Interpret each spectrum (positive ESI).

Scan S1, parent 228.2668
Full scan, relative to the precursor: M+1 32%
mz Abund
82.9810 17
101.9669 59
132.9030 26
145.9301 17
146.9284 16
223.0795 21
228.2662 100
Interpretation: Tentative composition C15H34N+. Some main peaks are unassigned, so the spectrum may be mixed. It comes off at 7.1 min. CE 10.

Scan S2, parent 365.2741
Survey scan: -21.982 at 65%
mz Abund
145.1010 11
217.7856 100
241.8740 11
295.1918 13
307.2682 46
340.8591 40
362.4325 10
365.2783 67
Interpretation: Tentative composition C19H38N2NaO3+. Some main peaks are unassigned, so the spectrum may be mixed. It comes off at 7.1 min. CE 10.

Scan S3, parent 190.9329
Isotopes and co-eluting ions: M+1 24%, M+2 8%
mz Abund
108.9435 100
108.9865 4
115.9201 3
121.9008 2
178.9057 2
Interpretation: Likely inorganic or metal-containing ion. A better scan would help confirm this. It comes off at 7.2 min. CE 10.

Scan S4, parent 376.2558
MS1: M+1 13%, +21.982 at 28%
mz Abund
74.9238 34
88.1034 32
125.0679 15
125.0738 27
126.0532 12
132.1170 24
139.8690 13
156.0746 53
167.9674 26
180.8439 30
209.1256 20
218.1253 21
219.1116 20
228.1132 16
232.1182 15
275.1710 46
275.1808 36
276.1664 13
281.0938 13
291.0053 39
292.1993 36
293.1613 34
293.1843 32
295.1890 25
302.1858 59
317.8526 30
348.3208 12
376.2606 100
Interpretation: Tentative composition C21H34N3O3+. The call may need more than this one scan. Some main peaks are unassigned, so the spectrum may be mixed. It comes off at 7.6 min. CE 10.

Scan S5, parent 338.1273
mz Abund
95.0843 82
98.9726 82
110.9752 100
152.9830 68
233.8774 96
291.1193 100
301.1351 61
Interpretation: Likely multiply charged ion. Another ion of the same compound would help confirm this. It comes off at 7.9 min. CE 10.

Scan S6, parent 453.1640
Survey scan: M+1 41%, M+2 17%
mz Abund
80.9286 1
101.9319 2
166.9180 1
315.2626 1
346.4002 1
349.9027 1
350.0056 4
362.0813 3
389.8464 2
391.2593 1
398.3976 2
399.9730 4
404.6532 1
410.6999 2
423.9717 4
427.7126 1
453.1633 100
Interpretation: Tentative composition C24H30KO6+. Another ion of the same compound would help confirm this. It comes off at 7.9 min. CE 10.

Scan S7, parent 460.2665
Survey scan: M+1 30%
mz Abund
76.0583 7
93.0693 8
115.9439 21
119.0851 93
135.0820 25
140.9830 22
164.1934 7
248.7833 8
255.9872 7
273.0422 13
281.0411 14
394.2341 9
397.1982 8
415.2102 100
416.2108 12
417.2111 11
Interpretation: Losses from the precursor: C2H7N to 415.2102. It comes off at 7.9 min. CE 10.

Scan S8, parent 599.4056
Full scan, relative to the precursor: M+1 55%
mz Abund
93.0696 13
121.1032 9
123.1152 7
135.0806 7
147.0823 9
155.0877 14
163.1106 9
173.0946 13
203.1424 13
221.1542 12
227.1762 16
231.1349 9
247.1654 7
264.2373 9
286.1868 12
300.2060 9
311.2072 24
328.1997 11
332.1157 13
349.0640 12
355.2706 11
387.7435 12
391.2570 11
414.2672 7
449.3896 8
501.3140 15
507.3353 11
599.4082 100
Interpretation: Tentative composition C40H55O4+. The call may need more than this one scan. It comes off at 8.1 min. CE 10.

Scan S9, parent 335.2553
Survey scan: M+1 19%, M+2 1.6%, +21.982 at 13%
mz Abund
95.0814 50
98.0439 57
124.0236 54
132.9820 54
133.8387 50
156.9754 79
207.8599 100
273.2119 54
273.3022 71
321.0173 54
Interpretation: Tentative composition C21H35O3+. Possibly formed in the source. Some main peaks are unassigned, so the spectrum may be mixed. It comes off at 8.2 min. CE 10.

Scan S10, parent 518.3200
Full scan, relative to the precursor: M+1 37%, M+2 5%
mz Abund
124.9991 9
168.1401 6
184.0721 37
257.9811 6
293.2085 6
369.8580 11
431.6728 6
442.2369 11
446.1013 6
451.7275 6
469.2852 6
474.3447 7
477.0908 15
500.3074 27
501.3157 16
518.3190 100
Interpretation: The ion is C26H49NO7P+. A better scan would help confirm this. It comes off at 8.4 min. CE 10.

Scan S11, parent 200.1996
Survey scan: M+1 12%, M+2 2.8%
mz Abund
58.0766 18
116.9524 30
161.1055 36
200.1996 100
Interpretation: Tentative composition C12H26NO+. It comes off at 8.7 min. CE 10.

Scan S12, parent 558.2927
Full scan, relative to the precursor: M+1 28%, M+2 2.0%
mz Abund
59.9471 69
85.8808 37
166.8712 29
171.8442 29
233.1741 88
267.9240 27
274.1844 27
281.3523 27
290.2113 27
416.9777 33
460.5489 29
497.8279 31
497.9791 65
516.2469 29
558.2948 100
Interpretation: Tentative composition C26H50KNO7P+. Another ion of the same compound would help confirm this. Some main peaks are unassigned, so the spectrum may be mixed. It comes off at 8.7 min. CE 10.

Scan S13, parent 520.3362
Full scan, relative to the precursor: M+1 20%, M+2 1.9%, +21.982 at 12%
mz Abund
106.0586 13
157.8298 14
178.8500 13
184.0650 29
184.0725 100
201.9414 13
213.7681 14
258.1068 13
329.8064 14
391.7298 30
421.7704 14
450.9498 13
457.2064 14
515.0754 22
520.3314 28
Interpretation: Probably LPC 18:2, C26H50NO7P, as [M+H]+. It comes off at 8.8 min. CE 10.

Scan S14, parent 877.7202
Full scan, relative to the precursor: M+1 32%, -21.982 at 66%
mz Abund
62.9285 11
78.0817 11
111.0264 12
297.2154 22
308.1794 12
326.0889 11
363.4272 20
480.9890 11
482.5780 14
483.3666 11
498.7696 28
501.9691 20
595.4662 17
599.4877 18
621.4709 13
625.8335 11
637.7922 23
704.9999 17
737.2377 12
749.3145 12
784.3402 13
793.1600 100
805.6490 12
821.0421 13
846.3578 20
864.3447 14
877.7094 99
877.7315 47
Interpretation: Tentative composition C55H98NaO6+. Another ion of the same compound would help confirm this. Some main peaks are unassigned, so the spectrum may be mixed. It comes off at 8.8 min. CE 10.

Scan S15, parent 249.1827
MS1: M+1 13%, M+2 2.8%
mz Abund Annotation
118.0753 19
118.9604 10
122.0629 9
133.0636 19 C9H9O+
149.9056 14
161.0950 100 C11H13O+ (C5H12O lost)
161.0990 33
162.0983 28
185.9928 10
Interpretation: Tentative composition C16H25O2+. The call may need more than this one scan. It comes off at 9.0 min. CE 10.

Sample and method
MS platform: Waters SYNAPT G2-S
